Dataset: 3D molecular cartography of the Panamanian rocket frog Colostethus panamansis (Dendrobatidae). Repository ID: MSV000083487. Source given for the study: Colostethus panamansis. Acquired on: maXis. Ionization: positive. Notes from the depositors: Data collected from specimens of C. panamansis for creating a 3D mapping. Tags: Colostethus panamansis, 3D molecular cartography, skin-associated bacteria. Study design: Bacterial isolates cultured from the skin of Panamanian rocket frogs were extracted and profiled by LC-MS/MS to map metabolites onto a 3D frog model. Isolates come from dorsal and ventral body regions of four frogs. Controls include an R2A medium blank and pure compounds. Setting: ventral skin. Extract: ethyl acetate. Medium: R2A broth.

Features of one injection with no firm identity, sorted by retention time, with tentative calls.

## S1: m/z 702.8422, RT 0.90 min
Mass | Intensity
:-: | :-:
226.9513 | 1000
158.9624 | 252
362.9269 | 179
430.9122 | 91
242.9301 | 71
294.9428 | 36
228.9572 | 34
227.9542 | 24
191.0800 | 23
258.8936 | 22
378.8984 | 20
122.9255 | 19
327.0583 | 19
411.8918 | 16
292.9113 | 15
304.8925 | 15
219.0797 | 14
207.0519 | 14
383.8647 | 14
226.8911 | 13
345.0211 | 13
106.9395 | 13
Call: Reads as salt cluster ion (C7H9N2O21Na9K+).

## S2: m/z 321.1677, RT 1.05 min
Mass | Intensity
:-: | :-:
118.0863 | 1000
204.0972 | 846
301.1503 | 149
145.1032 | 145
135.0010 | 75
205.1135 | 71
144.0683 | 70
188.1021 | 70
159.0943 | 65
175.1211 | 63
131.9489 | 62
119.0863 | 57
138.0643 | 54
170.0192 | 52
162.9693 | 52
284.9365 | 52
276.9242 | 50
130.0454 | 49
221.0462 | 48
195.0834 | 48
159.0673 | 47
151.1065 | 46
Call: Neutral losses: C8H13NO5 to 118.0863. Fragments with one fitting formula: 118.0863 C5H12NO2+. Formula: undetermined. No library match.

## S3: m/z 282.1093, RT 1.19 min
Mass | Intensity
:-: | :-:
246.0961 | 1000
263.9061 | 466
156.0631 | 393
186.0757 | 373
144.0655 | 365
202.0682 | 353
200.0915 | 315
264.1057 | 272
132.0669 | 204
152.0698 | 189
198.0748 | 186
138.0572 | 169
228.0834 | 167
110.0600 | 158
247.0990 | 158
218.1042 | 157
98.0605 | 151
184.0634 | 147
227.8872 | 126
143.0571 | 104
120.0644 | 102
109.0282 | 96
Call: Fragments with one fitting formula: 120.0644 C4H10NO3+. Formula: undetermined. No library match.

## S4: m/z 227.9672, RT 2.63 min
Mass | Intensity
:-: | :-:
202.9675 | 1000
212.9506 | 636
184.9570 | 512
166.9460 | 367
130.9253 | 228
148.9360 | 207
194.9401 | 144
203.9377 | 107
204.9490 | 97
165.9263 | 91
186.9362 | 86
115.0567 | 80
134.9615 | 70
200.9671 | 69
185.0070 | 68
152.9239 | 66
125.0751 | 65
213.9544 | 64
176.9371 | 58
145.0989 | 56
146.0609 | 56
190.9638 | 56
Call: Likely inorganic or metal-containing ion.

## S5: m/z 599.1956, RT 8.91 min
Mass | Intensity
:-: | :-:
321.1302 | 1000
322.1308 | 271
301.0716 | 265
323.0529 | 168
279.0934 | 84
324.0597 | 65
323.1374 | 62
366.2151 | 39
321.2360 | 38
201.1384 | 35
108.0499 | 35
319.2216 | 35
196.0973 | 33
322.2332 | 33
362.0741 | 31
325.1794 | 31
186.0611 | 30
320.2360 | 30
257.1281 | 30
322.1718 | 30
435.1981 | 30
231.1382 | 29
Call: Formula: undetermined. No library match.

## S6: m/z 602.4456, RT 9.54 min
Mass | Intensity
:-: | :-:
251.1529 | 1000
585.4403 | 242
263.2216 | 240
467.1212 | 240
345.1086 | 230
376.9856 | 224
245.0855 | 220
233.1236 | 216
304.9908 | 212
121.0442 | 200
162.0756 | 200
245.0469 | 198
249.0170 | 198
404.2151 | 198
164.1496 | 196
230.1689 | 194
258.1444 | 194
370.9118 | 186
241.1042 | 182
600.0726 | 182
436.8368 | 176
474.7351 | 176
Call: Formula: undetermined. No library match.

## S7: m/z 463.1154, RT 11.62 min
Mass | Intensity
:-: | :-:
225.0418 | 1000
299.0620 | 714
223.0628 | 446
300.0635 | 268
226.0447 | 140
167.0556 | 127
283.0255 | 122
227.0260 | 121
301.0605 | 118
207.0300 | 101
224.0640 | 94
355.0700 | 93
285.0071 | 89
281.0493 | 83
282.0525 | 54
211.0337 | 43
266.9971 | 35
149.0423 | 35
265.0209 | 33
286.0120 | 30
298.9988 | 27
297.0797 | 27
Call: Likely siloxane background ion.

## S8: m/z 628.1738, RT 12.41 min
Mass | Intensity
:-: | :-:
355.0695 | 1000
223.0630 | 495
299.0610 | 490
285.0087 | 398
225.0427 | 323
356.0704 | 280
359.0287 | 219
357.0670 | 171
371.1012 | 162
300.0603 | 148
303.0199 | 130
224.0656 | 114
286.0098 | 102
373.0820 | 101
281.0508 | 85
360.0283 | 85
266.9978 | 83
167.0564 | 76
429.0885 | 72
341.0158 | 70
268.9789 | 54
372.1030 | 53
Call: Likely siloxane background ion.
